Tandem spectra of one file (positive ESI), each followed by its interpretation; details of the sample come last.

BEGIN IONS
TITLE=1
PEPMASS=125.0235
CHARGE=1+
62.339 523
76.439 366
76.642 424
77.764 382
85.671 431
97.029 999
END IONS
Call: Ion formula C6H5O3+; adduct and structure open. Possibly formed in the source. Much of the strong signal is not assigned to this ion. Elutes at 0.0 min. Energy setting: 40.

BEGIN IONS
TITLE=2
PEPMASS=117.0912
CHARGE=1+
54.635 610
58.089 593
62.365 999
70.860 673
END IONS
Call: Ion formula probably C6H13O2+. A better scan would help confirm this. Much of the strong signal is not assigned to this ion. Elutes at 0.0 min. Energy setting: 40.

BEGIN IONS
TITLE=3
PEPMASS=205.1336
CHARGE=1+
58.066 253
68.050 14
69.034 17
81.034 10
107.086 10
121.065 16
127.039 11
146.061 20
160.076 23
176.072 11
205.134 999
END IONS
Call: Ion C12H17N2O+, likely [M+H]+ of C12H16N2O; structure open. Elutes at 0.0 min. Energy setting: 40.
Peak assignments: 205.134: C12H17N2O+ (precursor) | 160.076: C10H10NO+ (C2H7N lost) | 146.061: C9H8NO+ (C3H9N lost) | 121.065: C8H9O+ (C4H8N2 lost) | 107.086: C8H11+ (C4H6N2O lost) | 81.034: C5H5O+ (C7H12N2 lost) | 69.034: C4H5O+ (C8H12N2 lost) | 68.050: C4H6N+ (C8H11NO lost) | 58.066: C3H8N+ (C9H9NO lost)
Ranked candidates for C12H16N2O [M+H]+: N-Methylcytisine, CN1CC2CC(C1)c1cccc(=O)n1C2: 45% | something else: 55%

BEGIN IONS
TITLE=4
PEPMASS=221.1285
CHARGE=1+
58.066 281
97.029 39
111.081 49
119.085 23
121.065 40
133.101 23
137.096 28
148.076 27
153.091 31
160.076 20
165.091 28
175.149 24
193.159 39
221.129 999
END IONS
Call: Ion C12H17N2O2+, likely [M+H]+ of C12H16N2O2; structure open. The spectrum may be mixed. Elutes at 0.0 min. Energy setting: 40.
Peak assignments: 221.129: C12H17N2O2+ (precursor) | 165.091: C10H13O2+ (C2H4N2 lost) | 160.076: C10H10NO+ (C2H7NO lost) | 153.091: C9H13O2+ (C3H4N2 lost) | 148.076: C9H10NO+ (C3H7NO lost) | 137.096: C9H13O+ (C3H4N2O lost) | 133.101: C10H13+ (C2H4N2O2 lost) | 121.065: C8H9O+ (C4H8N2O lost) | 119.085: C9H11+ (C3H6N2O2 lost) | 111.081: C7H11O+ (C5H6N2O lost) | 97.029: C5H5O2+ (C7H12N2 lost) | 58.066: C3H8N+ (C9H9NO2 lost)
Ranked candidates for C12H16N2O2 [M+H]+: O=c1cccc2n1CC1CC2CN(CO)C1: 43% | C[N+]1([O-])CC2CC(C1)c1cccc(=O)n1C2: 4% | something else: 53%

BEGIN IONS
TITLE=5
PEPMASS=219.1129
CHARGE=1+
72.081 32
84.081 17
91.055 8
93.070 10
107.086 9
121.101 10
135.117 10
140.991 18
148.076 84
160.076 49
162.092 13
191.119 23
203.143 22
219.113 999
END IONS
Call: Tentatively N-Formylcytisine, O=CN1CC2CC(C1)c1cccc(=O)n1C2 (C12H14N2O2, [M+H]+). Elutes at 0.1 min. Energy setting: 40.
Peak assignments: 219.113: C12H15N2O2+ (precursor) | 191.119: C11H15N2O+ (CO lost) | 162.092: C10H12NO+ (C2H3NO lost) | 160.076: C10H10NO+ (C2H5NO lost) | 148.076: C9H10NO+ (C3H5NO lost) | 135.117: C10H15+ (C2N2O2 lost) | 121.101: C9H13+ (C3H2N2O2 lost) | 107.086: C8H11+ (C4H4N2O2 lost) | 93.070: C7H9+ (C5H6N2O2 lost) | 91.055: C7H7+ (C5H8N2O2 lost) | 84.081: C5H10N+ (C7H5NO2 lost) | 72.081: C4H10N+ (C8H5NO2 lost)
Ranked candidates for C12H14N2O2 [M+H]+: N-Formylcytisine, O=CN1CC2CC(C1)c1cccc(=O)n1C2: 54% | O=CN1CC2Cc3cccc(=O)n3C(C2)C1: 4% | something else: 42%

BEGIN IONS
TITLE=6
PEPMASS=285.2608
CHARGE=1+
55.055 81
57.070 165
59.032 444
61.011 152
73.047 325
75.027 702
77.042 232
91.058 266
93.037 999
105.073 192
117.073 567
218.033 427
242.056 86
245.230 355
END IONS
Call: Small ions: 57.070 C4H9+. Elutes at 0.1 min. Energy setting: 40.

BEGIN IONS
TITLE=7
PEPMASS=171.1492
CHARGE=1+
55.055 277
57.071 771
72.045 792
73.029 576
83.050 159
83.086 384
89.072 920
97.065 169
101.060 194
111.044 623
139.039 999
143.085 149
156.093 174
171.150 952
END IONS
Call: Ion formula probably C9H19N2O+. The spectrum may be mixed. Elutes at 0.1 min. Energy setting: 40.
Peak assignments: 171.150: C9H19N2O+ (precursor) | 97.065: C6H9O+ (C3H10N2 lost) | 89.072: C3H9N2O+ (C6H10 lost) | 83.086: C6H11+ (C3H8N2O lost) | 83.050: C5H7O+ (C4H12N2 lost) | 72.045: C3H6NO+ (C6H13N lost) | 57.071: C4H9+ (C5H10N2O lost) | 55.055: C4H7+ (C5H12N2O lost)

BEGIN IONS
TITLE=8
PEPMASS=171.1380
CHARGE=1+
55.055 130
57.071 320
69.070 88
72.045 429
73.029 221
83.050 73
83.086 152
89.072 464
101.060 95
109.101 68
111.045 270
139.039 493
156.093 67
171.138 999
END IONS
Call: Ion C10H19O2+, likely [M+H]+ of C10H18O2; structure open. The spectrum may be mixed. Elutes at 0.1 min. Energy setting: 40.

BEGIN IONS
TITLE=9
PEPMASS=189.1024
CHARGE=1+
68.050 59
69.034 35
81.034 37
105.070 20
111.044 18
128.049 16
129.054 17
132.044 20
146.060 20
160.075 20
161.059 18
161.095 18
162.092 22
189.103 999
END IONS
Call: Ion formula probably C11H13N2O+. The spectrum may be mixed. Elutes at 0.1 min. Energy setting: 40.
Peak assignments: 189.103: C11H13N2O+ (precursor) | 162.092: C10H12NO+ (HCN lost) | 160.075: C10H10NO+ (CH3N lost) | 146.060: C9H8NO+ (C2H5N lost) | 132.044: C8H6NO+ (C3H7N lost) | 128.049: C9H6N+ (C2H7NO lost) | 105.070: C8H9+ (C3H4N2O lost) | 81.034: C5H5O+ (C6H8N2 lost) | 69.034: C4H5O+ (C7H8N2 lost) | 68.050: C4H6N+ (C7H7NO lost)

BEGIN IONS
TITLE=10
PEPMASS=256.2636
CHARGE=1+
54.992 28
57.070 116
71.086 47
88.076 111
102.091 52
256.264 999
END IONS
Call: Tentatively 4-Dodecylmorpholine, CCCCCCCCCCCCN1CCOCC1 or a related isomer (C16H33NO, [M+H]+). Elutes at 0.1 min. Energy setting: 40.
Peak assignments: 256.264: C16H34NO+ (precursor) | 102.091: C5H12NO+ (C11H22 lost) | 88.076: C4H10NO+ (C12H24 lost) | 71.086: C5H11+ (C11H23NO lost) | 57.070: C4H9+ (C12H25NO lost)
Ranked candidates for C16H33NO [M+H]+: 4-Dodecylmorpholine, CCCCCCCCCCCCN1CCOCC1: 51% | Palmitamide, CCCCCCCCCCCCCCCC(N)=O: 15% | something else: 34%

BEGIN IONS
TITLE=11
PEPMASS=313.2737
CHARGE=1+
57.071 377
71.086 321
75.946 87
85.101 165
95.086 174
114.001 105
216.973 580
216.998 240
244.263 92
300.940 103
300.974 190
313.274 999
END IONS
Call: Ion formula probably C19H37O3+. Elutes at 0.1 min. Energy setting: 40.

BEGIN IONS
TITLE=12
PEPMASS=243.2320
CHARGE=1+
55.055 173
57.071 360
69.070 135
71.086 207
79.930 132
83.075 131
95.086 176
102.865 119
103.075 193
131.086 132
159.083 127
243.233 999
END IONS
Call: Ion C15H31O2+, likely [M+H]+ of C15H30O2; structure open. Class: Fatty Acyls. Elutes at 0.1 min. Energy setting: 40.
Peak assignments: 243.233: C15H31O2+ (precursor) | 103.075: C5H11O2+ (C10H20 lost) | 95.086: C7H11+ (C8H20O2 lost) | 71.086: C5H11+ (C10H20O2 lost) | 69.070: C5H9+ (C10H22O2 lost) | 57.071: C4H9+ (C11H22O2 lost) | 55.055: C4H7+ (C11H24O2 lost)
Ranked candidates for C15H30O2 [M+H]+: Methyl tetradecanoate, CCCCCCCCCCCCCC(=O)OC: 49% | something else: 51%

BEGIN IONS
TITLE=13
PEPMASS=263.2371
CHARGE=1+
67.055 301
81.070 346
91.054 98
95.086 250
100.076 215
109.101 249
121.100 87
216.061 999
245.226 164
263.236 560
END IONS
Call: Ion formula probably C18H31O+. The spectrum may be mixed. Elutes at 0.1 min. Energy setting: 40.

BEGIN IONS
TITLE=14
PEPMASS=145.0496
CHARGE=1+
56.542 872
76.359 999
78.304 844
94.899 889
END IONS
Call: Ion formula C6H9O4+; adduct and structure open. This ion alone may not settle the call. Much of the strong signal is not assigned to this ion. Elutes at 0.1 min. Energy setting: 40.

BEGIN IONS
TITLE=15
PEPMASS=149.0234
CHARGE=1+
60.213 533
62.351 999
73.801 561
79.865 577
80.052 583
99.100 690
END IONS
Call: Ion formula C8H5O3+; adduct and structure open. Possibly formed in the source. Much of the strong signal is not assigned to this ion. Elutes at 0.1 min. Energy setting: 40.

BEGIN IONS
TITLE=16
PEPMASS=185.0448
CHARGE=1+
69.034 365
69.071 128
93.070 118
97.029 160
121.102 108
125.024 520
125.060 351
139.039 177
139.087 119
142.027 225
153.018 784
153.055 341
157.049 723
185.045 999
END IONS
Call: Ion C8H9O5+, likely [M+H]+ of C8H8O5; structure open. The spectrum may be mixed. Elutes at 0.1 min. Energy setting: 40.
Peak assignments: 185.045: C8H9O5+ (precursor) | 157.049: C7H9O4+ (CO lost) | 153.018: C7H5O4+ (CH4O lost) | 142.027: C6H6O4+• | 139.039: C7H7O3+ (CH2O2 lost) | 125.024: C6H5O3+ (C2H4O2 lost) | 97.029: C5H5O2+ (C3H4O3 lost) | 69.071: C5H9+ (C3O5 lost) | 69.034: C4H5O+ (C4H4O4 lost)
Ranked candidates for C8H8O5 [M+H]+: 2-hydroxy-3,5-dimethoxycyclohexa-2,5-diene-1,4-dione, COC1=CC(=O)C(O)=C(OC)C1=O: 36% | COC1=C(C)C(=O)C(O)=C(O)C1=O: 6% | Spinulosin, COC1=C(O)C(=O)C(C)=C(O)C1=O: 4% | something else: 54%

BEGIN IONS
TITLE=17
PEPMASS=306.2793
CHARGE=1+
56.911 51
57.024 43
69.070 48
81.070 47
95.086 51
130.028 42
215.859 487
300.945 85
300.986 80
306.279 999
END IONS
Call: Ion formula probably C20H36NO+. Elutes at 0.1 min. Energy setting: 40.

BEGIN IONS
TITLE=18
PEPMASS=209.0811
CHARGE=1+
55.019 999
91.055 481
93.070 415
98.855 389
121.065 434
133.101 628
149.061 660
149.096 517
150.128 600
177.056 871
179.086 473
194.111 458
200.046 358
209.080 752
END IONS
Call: Ion formula probably C11H13O4+. The spectrum may be mixed. Elutes at 0.1 min. Energy setting: 40.
Peak assignments: 209.080: C11H13O4+ (precursor) | 177.056: C10H9O3+ (CH4O lost) | 149.061: C9H9O2+ (C2H4O2 lost) | 121.065: C8H9O+ (C3H4O3 lost) | 93.070: C7H9+ (C4H4O4 lost) | 91.055: C7H7+ (C4H6O4 lost) | 55.019: C3H3O+ (C8H10O3 lost)
Ranked candidates for C11H12O4 [M+H]+: Biscogniphthalide D, COCc1cc(C)c(O)c2c1COC2=O: 10% | COC(=O)c1c(C)oc2c1C(=O)CCC2: 7% | COC(=O)C=C1OC(=O)C2=C1CCCC2: 6% | something else: 77%

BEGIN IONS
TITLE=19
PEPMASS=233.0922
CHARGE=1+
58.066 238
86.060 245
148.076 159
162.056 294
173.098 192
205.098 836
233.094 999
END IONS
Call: Ion formula probably C12H13N2O3+. The spectrum may be mixed. Elutes at 0.1 min. Energy setting: 40.
Peak assignments: 233.094: C12H13N2O3+ (precursor) | 205.098: C11H13N2O2+ (CO lost) | 162.056: C9H8NO2+ (C3H5NO lost) | 148.076: C9H10NO+ (C3H3NO2 lost) | 86.060: C4H8NO+ (C8H5NO2 lost) | 58.066: C3H8N+ (C9H5NO3 lost)

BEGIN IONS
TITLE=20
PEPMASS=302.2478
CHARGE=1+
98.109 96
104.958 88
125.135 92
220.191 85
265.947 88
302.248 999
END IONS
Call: Ion formula C20H32NO+; adduct and structure open. Elutes at 0.1 min. Energy setting: 40.

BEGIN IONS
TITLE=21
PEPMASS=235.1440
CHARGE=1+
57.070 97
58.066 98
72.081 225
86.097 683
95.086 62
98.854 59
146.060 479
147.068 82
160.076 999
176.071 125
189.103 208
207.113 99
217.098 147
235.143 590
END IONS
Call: Tentatively CC(O)CNCCc1c[nH]c2ccc(O)cc12 (C13H18N2O2, [M+H]+). Class: Indoles and derivatives. The spectrum may be mixed. Elutes at 0.1 min. Energy setting: 40.
Peak assignments: 235.143: C13H19N2O2+ (precursor) | 207.113: C11H15N2O2+ (C2H4 lost) | 189.103: C11H13N2O+ (C2H6O lost) | 176.071: C10H10NO2+ (C3H9N lost) | 160.076: C10H10NO+ (C3H9NO lost) | 146.060: C9H8NO+ (C4H11NO lost) | 95.086: C7H11+ (C6H8N2O2 lost) | 86.097: C5H12N+ (C8H7NO2 lost) | 72.081: C4H10N+ (C9H9NO2 lost) | 58.066: C3H8N+ (C10H11NO2 lost) | 57.070: C4H9+ (C9H10N2O2 lost)
Ranked candidates for C13H18N2O2 [M+H]+: CC(O)CNCCc1c[nH]c2ccc(O)cc12: 52% | CC(CO)NCCc1c[nH]c2ccc(O)cc12: 4% | something else: 44%

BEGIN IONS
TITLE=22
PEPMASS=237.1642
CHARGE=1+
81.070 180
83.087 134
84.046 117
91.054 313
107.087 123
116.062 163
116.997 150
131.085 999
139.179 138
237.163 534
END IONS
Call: Ion formula probably C18H21+. A better scan would help confirm this. The spectrum may be mixed. Elutes at 0.1 min. Energy setting: 40.
Peak assignments: 237.163: C18H21+ (precursor) | 131.085: C10H11+ (C8H10 lost) | 116.062: C9H8+• | 107.087: C8H11+ (C10H10 lost) | 91.054: C7H7+ (C11H14 lost) | 83.087: C6H11+ (C12H10 lost) | 81.070: C6H9+ (C12H12 lost)

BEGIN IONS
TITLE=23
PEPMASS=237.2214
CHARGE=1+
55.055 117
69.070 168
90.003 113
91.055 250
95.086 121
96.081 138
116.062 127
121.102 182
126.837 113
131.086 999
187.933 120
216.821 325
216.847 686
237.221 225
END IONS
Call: Ion formula probably C16H29O+. A better scan would help confirm this. Much of the strong signal is not assigned to this ion. The spectrum may be mixed. Elutes at 0.1 min. Energy setting: 40.

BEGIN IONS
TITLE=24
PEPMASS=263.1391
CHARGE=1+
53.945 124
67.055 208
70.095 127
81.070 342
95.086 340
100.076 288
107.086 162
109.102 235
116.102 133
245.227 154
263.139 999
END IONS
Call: Ion C14H19N2O3+, likely [M+H]+ of C14H18N2O3; structure open. A better scan would help confirm this. The spectrum may be mixed. Elutes at 0.1 min. Energy setting: 40.
Peak assignments: 263.139: C14H19N2O3+ (precursor) | 109.102: C8H13+ (C6H6N2O3 lost) | 107.086: C8H11+ (C6H8N2O3 lost) | 100.076: C5H10NO+ (C9H9NO2 lost) | 95.086: C7H11+ (C7H8N2O3 lost) | 81.070: C6H9+ (C8H10N2O3 lost) | 67.055: C5H7+ (C9H12N2O3 lost)

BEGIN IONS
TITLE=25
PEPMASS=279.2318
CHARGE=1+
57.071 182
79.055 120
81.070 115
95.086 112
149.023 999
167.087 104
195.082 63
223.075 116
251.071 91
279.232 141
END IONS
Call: Ion formula C18H31O2+; adduct and structure open. A better scan would help confirm this. Much of the strong signal is not assigned to this ion. The spectrum may be mixed. Elutes at 0.1 min. Energy setting: 40.

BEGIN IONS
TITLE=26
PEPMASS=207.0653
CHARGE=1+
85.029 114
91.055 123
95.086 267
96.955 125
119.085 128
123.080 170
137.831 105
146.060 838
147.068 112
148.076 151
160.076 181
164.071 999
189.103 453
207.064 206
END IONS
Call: Ion formula probably C11H11O4+. This ion alone may not settle the call. The spectrum may be mixed. Elutes at 0.1 min. Energy setting: 40.

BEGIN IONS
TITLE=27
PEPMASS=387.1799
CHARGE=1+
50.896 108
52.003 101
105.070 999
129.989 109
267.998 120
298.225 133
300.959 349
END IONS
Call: Ion C22H27O6+, likely [M+H]+ of C22H26O6; structure open. Elutes at 0.1 min. Energy setting: 40.
Peak assignments: 105.070: C8H9+
Ranked candidates for C22H26O6 [M+H]+: Cc1ccc(C2OC3COC(c4ccc(C)cc4)OC3C(C(O)CO)O2)cc1: 46% | something else: 54%

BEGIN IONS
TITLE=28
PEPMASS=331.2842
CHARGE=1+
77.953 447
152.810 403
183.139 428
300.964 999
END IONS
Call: Ion formula probably C19H39O4+. A better scan would help confirm this. Much of the strong signal is not assigned to this ion. Elutes at 0.1 min. Energy setting: 40.

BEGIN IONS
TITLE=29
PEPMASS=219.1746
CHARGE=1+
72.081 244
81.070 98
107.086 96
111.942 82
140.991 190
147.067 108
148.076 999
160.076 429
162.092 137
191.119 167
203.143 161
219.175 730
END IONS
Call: Small ions: 107.086 C8H11+, 81.070 C6H9+. The spectrum may be mixed. Elutes at 0.1 min. Energy setting: 40.

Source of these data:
Organism: Triticum aestivum
Acquired on: Thermo Q Exactive HF-X Orbitrap
Method: positive polarity, C18
Extract: 80% methanol
Material: grain
Strain: Zhoumai 22
Sample: cultivar: ZM22; chromatography: Reversed phase; Thermo Hypersil GOLD C18 (100 x 2.1mm, 1.9um)
Study: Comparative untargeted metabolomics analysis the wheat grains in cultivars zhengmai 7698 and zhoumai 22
